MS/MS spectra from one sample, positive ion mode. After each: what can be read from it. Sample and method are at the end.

{"Title": "F1", "Precursor": 603.3353, "masses": [313.1595, 314.1660, 385.1582, 283.1373, 322.1833, 123.1162, 197.1088, 319.0916, 601.2892, 276.1176, 556.8290, 593.7032, 487.2818, 248.0752, 521.3370, 283.0804, 600.3557, 131.0513, 365.0964, 261.1085, 369.1487, 181.0545, 262.1038, 290.1299, 363.1735, 388.1432, 477.2756, 525.2639, 561.4061, 293.1328, 343.0722, 441.2582, 442.2502, 481.1555, 583.3405, 600.3422], "heights": [100, 44, 22, 22, 19, 17, 16, 16, 16, 16, 16, 16, 15, 15, 15, 14, 14, 14, 14, 13, 13, 13, 13, 13, 13, 12, 12, 12, 12, 12, 12, 12, 12, 12, 12, 12], "ann": ["", "", "", "C11H23O8+", "", "", "", "", "", "", "", "", "", "", "C26H49O10+ (loss of C2H3NaO2)", "", "", "", "", "", "C16H26NaO8+", "", "", "", "", "", "", "", "", "", "", "", "", "", "", ""]}
-> Ion formula probably C28H52NaO12+. Another ion of the same compound would help confirm this. RT = 4.0 min

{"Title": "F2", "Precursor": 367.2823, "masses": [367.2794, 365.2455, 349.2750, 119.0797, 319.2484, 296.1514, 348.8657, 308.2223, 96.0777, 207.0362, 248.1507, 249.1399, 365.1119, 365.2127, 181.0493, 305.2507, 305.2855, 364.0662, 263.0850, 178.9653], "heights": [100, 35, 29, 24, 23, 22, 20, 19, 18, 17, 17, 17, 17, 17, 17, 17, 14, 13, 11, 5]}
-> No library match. No confident formula. Mass differences fit H2O to 349.2750. By mass alone: 119.0797 C4H11N2O2+. RT = 6.5 min

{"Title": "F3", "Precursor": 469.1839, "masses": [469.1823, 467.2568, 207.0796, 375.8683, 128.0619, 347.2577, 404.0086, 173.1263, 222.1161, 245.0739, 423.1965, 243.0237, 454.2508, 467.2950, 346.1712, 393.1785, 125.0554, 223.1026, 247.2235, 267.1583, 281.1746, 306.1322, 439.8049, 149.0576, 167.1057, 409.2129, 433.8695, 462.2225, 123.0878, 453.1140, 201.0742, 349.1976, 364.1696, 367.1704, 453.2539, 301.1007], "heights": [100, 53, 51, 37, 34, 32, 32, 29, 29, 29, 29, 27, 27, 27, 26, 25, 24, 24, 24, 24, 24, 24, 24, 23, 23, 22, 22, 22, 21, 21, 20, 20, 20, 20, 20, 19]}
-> Ion formula probably C24H30NaO8+. Another ion of the same compound would help confirm this. Much of the strong signal is not assigned to this ion. RT = 4.5 min

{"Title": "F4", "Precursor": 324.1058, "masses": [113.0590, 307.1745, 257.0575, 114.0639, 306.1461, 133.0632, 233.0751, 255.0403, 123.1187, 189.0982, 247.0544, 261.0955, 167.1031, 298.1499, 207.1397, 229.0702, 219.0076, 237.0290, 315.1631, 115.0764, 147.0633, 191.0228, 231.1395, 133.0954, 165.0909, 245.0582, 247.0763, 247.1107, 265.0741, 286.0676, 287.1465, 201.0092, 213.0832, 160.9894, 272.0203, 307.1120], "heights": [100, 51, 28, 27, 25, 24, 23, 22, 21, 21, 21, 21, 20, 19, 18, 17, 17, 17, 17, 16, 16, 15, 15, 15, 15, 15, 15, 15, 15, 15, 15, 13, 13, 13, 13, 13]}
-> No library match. No confident formula. By mass alone: 133.0954 C5H13N2O2+, 123.1187 C9H15+. RT = 3.2 min

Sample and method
Mass spectrometer: maXis
This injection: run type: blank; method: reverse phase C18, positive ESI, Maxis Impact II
Project: Lululemon clothes study
Keywords: clothes, beauty
Repository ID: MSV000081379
